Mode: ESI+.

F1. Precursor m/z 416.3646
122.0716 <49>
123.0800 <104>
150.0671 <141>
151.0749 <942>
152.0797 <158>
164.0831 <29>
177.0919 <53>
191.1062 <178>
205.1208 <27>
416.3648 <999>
Low-mass fragments fit 151.0749 C9H11O2+, 123.0800 C8H11O+. Formula candidates: C24H51NO2P+, score 0.14. RT = 534 s

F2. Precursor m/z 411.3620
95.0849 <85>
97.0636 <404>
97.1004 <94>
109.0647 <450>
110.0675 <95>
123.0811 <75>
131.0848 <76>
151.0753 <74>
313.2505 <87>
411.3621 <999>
Formula candidates: C29H47O+, score 0.92. Assuming C29H47O+: assigned ions: 313.2505 C22H33O+, 131.0848 C10H11+, 109.0647 C7H9O+, 97.1004 C7H13+, 97.0636 C6H9O+, 95.0849 C7H11+. RT = 534 s

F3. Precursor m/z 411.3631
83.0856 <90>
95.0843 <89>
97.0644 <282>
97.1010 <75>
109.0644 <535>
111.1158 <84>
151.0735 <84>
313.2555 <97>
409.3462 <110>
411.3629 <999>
Low-mass fragments fit 111.1158 C8H15+, 109.0644 C7H9O+, 97.1010 C7H13+, 97.0644 C6H9O+, 95.0843 C7H11+, 83.0856 C6H11+. Formula candidates: C29H47O+, score 0.43. RT = 535 s

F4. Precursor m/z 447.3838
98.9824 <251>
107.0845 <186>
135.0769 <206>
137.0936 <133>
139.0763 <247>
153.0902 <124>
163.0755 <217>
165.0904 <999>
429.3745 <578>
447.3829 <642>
The ion is C29H51O3+. RT = 537 s

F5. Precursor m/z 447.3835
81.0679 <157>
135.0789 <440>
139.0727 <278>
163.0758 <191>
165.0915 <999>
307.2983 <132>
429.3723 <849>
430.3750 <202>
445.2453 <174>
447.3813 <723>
The ion is C29H51O3+. RT = 537 s

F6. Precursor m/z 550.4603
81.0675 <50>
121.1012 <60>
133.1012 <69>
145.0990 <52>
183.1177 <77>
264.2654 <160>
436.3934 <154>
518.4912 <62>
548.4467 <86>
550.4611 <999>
Unknown. RT = 538 s

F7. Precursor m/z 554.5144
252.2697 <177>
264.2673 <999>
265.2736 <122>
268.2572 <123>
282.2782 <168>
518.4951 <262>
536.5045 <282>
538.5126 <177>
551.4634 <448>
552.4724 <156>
Likely formula C34H67NO4 ([M+H]+, ion C34H68NO4+). RT = 539 s

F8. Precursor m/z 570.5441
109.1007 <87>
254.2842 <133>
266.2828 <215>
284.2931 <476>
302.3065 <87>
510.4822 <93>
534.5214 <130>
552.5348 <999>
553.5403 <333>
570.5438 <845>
The ion is C35H72NO4+. A better scan would help confirm this. RT = 541 s

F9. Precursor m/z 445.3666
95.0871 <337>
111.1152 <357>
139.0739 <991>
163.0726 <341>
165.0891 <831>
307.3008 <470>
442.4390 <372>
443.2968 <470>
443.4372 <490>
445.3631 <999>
Tentative composition C29H49O3+. RT = 541 s

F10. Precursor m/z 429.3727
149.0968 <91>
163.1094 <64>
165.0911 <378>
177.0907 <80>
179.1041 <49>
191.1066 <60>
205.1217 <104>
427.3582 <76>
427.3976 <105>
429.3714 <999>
The ion is C29H49O2+. RT = 542 s

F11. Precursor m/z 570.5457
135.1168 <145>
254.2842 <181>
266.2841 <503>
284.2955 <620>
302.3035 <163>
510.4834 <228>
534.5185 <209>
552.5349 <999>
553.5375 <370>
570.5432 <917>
The ion is C35H72NO4+. A better scan would help confirm this. RT = 542 s

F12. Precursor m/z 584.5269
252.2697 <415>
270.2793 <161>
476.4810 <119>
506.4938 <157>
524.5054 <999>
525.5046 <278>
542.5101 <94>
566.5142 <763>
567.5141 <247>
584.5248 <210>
Tentative composition C35H70NO5+. A better scan would help confirm this. RT = 543 s

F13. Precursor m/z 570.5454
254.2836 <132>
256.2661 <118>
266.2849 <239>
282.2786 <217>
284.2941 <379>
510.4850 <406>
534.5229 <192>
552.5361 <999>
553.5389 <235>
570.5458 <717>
Precursor loses 2 H2O to 534.5229. RT = 543 s

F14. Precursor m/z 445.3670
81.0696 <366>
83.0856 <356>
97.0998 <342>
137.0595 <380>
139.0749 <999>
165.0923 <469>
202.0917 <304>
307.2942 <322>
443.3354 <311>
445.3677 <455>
Tentative composition C29H49O3+. RT = 543 s

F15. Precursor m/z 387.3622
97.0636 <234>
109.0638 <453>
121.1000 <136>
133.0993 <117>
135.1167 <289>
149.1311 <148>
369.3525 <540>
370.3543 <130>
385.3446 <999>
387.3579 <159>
The ion is C27H47O+. A better scan would help confirm this. RT = 544 s

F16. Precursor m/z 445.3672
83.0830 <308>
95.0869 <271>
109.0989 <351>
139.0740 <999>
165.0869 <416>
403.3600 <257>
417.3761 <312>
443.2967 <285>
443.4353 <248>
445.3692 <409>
Tentative composition C29H49O3+. RT = 544 s

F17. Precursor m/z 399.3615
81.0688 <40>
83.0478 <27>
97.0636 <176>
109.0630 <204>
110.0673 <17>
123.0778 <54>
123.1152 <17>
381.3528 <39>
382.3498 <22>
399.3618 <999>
The ion is C28H47O+. A better scan would help confirm this. RT = 544 s

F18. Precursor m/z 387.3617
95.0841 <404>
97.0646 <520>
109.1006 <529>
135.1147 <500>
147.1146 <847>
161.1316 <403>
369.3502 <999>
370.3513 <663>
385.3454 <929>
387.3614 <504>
The ion is C27H47O+. A better scan would help confirm this. RT = 544 s

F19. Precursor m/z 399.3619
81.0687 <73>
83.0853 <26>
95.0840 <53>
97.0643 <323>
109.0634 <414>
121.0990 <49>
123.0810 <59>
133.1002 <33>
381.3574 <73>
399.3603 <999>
[M+H]+ of C28H46O; best candidate, uncertain: campest-4-en-3-one, CC(C)C(C)CCC(C)C1CCC2C3CCC4=CC(=O)CCC4(C)C3CCC12C. Class: Steroids and steroid derivatives. Estimated probability 0.66. RT = 545 s.
Ranked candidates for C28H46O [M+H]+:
campest-4-en-3-one, CC(C)C(C)CCC(C)C1CCC2C3CCC4=CC(=O)CCC4(C)C3CCC12C, p=66%
CCC(C)CCCC(C)C1CCC2C3CCC4=CC(=O)CCC4(C)C3CCC12C, p=3%
other, p=31%
Assigned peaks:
133.1002 C10H13+
109.0634 C7H9O+
97.0643 C6H9O+
95.0840 C7H11+
83.0853 C6H11+
81.0687 C6H9+

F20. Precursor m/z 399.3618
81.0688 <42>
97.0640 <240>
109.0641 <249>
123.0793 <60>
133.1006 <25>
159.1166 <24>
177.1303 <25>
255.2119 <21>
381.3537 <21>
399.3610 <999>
[M+H]+ of C28H46O; best candidate, uncertain: campest-4-en-3-one, CC(C)C(C)CCC(C)C1CCC2C3CCC4=CC(=O)CCC4(C)C3CCC12C. Class: Steroids and steroid derivatives. Estimated probability 0.68. RT = 546 s.
Ranked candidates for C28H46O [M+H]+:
campest-4-en-3-one, CC(C)C(C)CCC(C)C1CCC2C3CCC4=CC(=O)CCC4(C)C3CCC12C, p=68%
CCC(C)CCCC(C)C1CCC2C3CCC4=CC(=O)CCC4(C)C3CCC12C, p=3%
other, p=29%
Assigned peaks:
159.1166 C12H15+
133.1006 C10H13+
123.0793 C8H11O+
109.0641 C7H9O+
97.0640 C6H9O+
81.0688 C6H9+

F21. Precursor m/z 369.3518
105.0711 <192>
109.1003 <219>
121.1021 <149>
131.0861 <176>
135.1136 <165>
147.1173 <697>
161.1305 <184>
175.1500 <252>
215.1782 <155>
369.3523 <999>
Low-mass fragments fit 109.1003 C8H13+. RT = 546 s

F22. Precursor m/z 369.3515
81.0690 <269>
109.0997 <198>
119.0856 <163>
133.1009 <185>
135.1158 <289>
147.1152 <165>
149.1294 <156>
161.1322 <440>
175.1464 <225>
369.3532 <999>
Formula candidates: C27H45+, score 0.68. Assuming C27H45+: fragment formulas: 175.1464 C13H19+, 161.1322 C12H17+, 147.1152 C11H15+, 135.1158 C10H15+, 133.1009 C10H13+, 119.0856 C9H11+, 109.0997 C8H13+, 81.0690 C6H9+. RT = 547 s

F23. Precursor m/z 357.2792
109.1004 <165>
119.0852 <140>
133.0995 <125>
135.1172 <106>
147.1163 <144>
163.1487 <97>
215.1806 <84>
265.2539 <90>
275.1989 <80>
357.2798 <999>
Formula candidates: C24H37O2+, score 0.82. Assuming C24H37O2+: main product ions: 275.1989 C18H27O2+, 147.1163 C11H15+, 133.0995 C10H13+, 119.0852 C9H11+, 109.1004 C8H13+. RT = 550 s

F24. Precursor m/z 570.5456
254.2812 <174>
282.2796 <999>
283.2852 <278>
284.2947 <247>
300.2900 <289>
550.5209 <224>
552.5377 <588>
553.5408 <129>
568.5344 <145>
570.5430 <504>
Tentative composition C35H72NO4+. This ion alone may not settle the call. RT = 550 s

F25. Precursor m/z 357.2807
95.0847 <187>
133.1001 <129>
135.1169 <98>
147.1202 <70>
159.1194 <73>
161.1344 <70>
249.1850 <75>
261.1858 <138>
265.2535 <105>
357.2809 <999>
Low-mass fragments fit 133.1001 C10H13+, 95.0847 C7H11+. Formula candidates: C21H41O2S+, score 0.28. RT = 550 s

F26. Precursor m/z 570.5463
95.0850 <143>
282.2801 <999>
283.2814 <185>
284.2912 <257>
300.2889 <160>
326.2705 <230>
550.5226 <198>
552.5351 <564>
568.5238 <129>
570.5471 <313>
Tentative composition C35H72NO4+. This ion alone may not settle the call. RT = 551 s

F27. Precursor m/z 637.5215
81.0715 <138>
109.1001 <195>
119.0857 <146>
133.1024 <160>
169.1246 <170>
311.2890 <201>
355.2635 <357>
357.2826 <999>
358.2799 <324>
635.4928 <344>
Low-mass fragments fit 109.1001 C8H13+. RT = 552 s

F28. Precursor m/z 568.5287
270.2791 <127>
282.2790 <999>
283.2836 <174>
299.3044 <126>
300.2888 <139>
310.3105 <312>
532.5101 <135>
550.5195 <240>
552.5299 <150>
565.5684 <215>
Tentative composition C35H70NO4+. A better scan would help confirm this. RT = 552 s

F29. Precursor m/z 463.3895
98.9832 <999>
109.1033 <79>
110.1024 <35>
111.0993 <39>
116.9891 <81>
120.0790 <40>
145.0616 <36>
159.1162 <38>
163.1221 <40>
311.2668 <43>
Tentative composition C26H56O4P+. A better scan would help confirm this. Estimated probability 0.69. RT = 559 s.
Assigned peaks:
98.9832 H4O4P+

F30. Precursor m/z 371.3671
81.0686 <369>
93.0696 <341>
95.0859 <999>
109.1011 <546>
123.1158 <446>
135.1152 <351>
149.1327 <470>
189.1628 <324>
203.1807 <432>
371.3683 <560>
Low-mass fragments fit 123.1158 C9H15+, 109.1011 C8H13+, 93.0696 C7H9+, 81.0686 C6H9+. RT = 561 s

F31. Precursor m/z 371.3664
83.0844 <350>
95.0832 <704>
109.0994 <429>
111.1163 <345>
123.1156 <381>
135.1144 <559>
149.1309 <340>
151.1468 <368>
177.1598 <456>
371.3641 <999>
The ion is C27H47+. A better scan would help confirm this. RT = 562 s

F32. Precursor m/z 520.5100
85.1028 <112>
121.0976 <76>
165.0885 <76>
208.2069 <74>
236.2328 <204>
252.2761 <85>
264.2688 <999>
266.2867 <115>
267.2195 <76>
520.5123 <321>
Tentative composition C34H66NO2+. RT = 562 s

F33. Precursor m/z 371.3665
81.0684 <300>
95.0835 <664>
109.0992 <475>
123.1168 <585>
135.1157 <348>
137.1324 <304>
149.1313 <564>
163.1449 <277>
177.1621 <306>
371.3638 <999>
The ion is C27H47+. A better scan would help confirm this. Estimated probability 0.97. RT = 563 s.
Assigned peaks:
371.3638 precursor
177.1621 C13H21+
149.1313 C11H17+
137.1324 C10H17+
135.1157 C10H15+
123.1168 C9H15+
81.0684 C6H9+

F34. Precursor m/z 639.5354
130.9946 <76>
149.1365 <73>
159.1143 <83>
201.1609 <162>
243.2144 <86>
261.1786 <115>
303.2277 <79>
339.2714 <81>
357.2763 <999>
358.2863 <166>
Tentative composition C42H71O4+. Estimated probability 0.83. RT = 563 s.
Assigned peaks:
357.2763 C24H37O2+

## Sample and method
Organism or sample type: Homo sapiens
Mass spectrometer: maXis
Study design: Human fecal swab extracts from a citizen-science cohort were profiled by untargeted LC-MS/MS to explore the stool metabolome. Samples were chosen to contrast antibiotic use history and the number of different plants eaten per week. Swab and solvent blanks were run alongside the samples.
Extract: 90% ethanol
Material: feces (swab extract)
Data set: AMG 500 09202016
